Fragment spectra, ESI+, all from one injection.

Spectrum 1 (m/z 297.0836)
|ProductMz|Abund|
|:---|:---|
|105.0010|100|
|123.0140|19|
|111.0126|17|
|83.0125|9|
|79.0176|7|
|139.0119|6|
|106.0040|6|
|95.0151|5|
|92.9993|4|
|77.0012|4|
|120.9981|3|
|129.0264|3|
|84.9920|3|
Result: Low-mass fragments fit 83.0125 C4H3O2+, 79.0176 C5H3O+. It comes off at 2.8 min.

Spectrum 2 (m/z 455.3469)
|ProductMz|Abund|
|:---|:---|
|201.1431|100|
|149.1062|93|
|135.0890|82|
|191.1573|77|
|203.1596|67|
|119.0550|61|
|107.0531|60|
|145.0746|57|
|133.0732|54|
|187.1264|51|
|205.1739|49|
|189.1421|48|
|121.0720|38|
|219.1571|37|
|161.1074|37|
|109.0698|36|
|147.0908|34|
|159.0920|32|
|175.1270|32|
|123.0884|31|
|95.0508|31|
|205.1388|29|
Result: Low-mass fragments fit 161.1074 C10H13N2+, 159.0920 C10H11N2+. It comes off at 3.8 min.

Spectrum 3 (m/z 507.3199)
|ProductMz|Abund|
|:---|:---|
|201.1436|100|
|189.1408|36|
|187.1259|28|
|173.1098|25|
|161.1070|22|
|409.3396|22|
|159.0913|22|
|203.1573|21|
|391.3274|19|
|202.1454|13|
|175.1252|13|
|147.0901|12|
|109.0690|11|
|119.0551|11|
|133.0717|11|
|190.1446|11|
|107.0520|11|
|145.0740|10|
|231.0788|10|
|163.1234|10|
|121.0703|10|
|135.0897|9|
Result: Low-mass fragments fit 163.1234 C10H15N2+, 161.1070 C10H13N2+, 159.0913 C10H11N2+. It comes off at 3.9 min.

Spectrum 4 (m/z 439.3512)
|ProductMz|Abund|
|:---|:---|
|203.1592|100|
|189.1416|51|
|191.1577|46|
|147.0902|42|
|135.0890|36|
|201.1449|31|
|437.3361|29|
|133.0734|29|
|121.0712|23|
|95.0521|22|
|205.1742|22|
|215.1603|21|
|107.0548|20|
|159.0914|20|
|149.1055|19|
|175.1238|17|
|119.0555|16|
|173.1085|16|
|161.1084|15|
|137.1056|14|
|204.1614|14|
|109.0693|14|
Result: Low-mass fragments fit 159.0914 C10H11N2+. It comes off at 4.0 min.

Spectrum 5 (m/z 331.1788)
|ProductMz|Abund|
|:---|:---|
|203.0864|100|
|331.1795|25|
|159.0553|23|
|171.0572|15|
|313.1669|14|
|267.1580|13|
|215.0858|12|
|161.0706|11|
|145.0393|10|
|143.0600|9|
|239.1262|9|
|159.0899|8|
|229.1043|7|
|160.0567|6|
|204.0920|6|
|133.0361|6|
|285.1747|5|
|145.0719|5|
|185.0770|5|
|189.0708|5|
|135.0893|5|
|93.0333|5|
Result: Neutral losses: H2O to 313.1669. Candidate ion formulas, none certain: C15H28N2O4P+ (score 0.58, explains 57%). The first would be C15H27N2O4P as [M+H]+. Assuming C15H28N2O4P+: main product ions: 313.1669 C15H26N2O3P+, 161.0706 C9H9N2O+, 159.0553 C9H7N2O+, 145.0393 C8H5N2O+, 143.0600 C9H7N2+, 93.0333 C6H5O+. It comes off at 4.0 min.

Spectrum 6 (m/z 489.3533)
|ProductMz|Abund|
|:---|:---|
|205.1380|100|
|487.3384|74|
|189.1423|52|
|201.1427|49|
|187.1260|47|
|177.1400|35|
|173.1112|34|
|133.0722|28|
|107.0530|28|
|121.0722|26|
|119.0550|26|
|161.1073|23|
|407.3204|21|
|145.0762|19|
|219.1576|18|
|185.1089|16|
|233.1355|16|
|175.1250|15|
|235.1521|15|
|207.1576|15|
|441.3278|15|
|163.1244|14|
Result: Low-mass fragments fit 161.1073 C10H13N2+, 145.0762 C9H9N2+. It comes off at 4.1 min.

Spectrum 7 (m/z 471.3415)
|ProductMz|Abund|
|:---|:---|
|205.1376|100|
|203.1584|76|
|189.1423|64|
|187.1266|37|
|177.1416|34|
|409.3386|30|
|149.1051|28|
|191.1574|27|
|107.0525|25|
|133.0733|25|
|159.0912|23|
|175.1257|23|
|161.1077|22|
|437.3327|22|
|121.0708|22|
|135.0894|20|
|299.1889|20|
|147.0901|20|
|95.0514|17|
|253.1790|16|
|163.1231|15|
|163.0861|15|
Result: Low-mass fragments fit 163.1231 C10H15N2+, 163.0861 C9H11N2O+, 161.1077 C10H13N2+, 159.0912 C10H11N2+. It comes off at 4.2 min.

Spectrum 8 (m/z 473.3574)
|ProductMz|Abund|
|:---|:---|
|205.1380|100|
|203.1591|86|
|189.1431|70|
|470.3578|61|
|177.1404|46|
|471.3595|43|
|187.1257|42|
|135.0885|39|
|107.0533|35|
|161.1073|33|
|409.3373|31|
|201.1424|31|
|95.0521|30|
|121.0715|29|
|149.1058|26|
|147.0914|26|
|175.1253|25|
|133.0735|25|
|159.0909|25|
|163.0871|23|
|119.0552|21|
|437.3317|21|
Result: Low-mass fragments fit 161.1073 C10H13N2+, 147.0914 C9H11N2+. It comes off at 4.3 min.

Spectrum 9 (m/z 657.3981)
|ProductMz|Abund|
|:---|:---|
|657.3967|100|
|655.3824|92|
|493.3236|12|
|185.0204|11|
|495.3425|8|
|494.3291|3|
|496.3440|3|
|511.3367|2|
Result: Likely formula C36H58O9 ([M+Na]+, ion C36H58NaO9+). It comes off at 4.3 min.

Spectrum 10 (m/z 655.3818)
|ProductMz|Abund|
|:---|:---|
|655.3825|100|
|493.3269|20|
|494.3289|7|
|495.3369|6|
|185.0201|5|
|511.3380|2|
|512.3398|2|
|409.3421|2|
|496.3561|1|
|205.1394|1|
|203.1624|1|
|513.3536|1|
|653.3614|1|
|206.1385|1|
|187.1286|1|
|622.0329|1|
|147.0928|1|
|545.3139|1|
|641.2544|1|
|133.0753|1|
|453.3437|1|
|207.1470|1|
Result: Likely formula C36H56O9 ([M+Na]+, ion C36H56NaO9+). It comes off at 4.3 min.

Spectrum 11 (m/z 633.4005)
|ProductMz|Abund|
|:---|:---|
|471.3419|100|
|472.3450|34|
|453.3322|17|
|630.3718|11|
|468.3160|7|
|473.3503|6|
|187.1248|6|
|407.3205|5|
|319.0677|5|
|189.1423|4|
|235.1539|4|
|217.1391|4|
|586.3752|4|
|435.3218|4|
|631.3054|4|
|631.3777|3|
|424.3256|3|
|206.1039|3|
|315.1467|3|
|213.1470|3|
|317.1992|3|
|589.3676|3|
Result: Ion formula probably C36H57O9+. Another ion of the same compound would help confirm this. Much of the strong signal is not assigned to this ion. It comes off at 4.3 min.

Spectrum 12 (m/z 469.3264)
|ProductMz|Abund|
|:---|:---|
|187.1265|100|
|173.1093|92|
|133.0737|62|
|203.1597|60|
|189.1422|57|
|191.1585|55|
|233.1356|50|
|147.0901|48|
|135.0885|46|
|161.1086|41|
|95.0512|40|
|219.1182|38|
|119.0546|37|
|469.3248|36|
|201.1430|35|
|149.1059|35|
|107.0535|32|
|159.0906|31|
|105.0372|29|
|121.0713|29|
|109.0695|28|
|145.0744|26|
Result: Unassigned. It comes off at 4.5 min.

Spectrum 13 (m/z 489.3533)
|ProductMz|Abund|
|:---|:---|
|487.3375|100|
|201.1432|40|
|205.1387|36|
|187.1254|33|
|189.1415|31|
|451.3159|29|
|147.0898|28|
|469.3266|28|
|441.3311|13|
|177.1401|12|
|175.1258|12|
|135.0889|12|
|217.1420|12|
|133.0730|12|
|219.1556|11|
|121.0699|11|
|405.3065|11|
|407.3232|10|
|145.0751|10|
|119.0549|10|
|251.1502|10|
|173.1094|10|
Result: No confident match or formula. It comes off at 4.6 min.

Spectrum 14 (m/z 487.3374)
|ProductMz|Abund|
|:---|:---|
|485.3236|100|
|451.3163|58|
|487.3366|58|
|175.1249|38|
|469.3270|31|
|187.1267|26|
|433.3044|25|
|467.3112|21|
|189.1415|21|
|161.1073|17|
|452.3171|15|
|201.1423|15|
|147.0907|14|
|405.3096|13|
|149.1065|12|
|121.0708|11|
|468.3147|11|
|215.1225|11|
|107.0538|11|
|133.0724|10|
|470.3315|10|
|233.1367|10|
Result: Neutral losses: H2O to 469.3270, 2 H2O to 451.3163, 3 H2O to 433.3044. Low-mass fragments fit 161.1073 C10H13N2+. It comes off at 4.6 min.

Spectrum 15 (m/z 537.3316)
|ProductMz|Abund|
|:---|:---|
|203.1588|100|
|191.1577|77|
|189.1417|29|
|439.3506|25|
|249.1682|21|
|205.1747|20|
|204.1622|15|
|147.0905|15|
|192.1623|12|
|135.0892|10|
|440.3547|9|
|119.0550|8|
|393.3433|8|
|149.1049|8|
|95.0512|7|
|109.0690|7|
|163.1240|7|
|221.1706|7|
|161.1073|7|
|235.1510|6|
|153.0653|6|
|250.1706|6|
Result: Low-mass fragments fit 161.1073 C10H13N2+. It comes off at 4.8 min.

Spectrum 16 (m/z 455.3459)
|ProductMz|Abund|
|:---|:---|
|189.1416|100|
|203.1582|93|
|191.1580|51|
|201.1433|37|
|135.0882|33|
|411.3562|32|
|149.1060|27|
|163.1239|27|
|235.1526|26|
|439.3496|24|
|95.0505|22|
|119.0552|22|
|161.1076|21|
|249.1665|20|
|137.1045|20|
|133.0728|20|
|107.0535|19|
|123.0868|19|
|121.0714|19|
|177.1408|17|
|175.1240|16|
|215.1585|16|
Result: Neutral losses: CO2 to 411.3562. Low-mass fragments fit 161.1076 C10H13N2+. It comes off at 4.8 min.

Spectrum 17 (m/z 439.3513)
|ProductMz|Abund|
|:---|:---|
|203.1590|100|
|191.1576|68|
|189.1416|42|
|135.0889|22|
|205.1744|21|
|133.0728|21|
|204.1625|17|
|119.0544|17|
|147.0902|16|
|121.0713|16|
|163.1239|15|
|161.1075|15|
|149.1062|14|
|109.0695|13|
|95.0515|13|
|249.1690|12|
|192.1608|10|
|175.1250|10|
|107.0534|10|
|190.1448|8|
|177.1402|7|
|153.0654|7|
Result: Low-mass fragments fit 161.1075 C10H13N2+, 153.0654 C7H9N2O2+. It comes off at 4.9 min.

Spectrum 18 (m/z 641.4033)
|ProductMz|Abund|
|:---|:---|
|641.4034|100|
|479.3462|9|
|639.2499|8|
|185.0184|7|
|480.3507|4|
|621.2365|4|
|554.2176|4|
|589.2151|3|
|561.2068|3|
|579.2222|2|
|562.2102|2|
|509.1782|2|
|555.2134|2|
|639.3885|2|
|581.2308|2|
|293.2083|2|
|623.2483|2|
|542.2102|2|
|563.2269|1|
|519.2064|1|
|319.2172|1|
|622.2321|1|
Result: Ion formula probably C36H58NaO8+. It comes off at 4.9 min.

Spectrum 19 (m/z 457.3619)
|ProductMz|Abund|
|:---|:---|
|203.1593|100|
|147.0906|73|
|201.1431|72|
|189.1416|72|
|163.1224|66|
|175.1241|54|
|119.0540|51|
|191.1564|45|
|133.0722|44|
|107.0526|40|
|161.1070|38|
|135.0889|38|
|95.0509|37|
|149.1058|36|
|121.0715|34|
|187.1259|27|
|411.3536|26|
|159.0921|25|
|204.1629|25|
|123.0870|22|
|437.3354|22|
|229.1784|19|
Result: Low-mass fragments fit 161.1070 C10H13N2+, 159.0921 C10H11N2+. It comes off at 4.9 min.

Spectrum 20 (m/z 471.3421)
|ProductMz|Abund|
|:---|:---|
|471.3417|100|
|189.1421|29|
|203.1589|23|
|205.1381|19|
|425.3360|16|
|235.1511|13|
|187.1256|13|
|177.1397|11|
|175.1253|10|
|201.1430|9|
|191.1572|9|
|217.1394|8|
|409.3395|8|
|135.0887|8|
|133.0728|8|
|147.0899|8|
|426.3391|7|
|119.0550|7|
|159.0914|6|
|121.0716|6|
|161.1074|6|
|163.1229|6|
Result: Neutral losses: CH2O2 to 425.3360. Low-mass fragments fit 163.1229 C10H15N2+, 161.1074 C10H13N2+, 159.0914 C10H11N2+. It comes off at 5.1 min.

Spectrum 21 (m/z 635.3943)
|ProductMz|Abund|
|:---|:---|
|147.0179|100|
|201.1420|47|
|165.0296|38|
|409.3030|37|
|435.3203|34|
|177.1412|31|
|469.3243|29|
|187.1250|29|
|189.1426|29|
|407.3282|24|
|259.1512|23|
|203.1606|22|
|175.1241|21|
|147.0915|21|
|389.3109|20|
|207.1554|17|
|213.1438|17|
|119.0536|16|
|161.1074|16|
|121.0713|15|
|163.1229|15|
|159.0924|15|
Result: Low-mass fragments fit 163.1229 C10H15N2+, 161.1074 C10H13N2+, 147.0915 C9H11N2+. It comes off at 5.2 min.

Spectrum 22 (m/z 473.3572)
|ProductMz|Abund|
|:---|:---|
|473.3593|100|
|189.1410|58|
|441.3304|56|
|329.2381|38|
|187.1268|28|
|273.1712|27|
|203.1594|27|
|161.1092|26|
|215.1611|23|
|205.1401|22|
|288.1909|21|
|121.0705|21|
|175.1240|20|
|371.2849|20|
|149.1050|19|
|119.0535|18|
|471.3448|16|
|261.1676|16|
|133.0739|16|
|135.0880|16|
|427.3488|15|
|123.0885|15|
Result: Neutral losses: CH4O to 441.3304. It comes off at 5.3 min.

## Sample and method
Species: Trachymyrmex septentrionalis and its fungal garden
Instrument: impact HD
This injection: extract: dichloromethane:methanol 2:1; chamber: bottom; latitude and longitude as deposited: 34.92 N, 79.35 W; material: fungus garden
Dataset: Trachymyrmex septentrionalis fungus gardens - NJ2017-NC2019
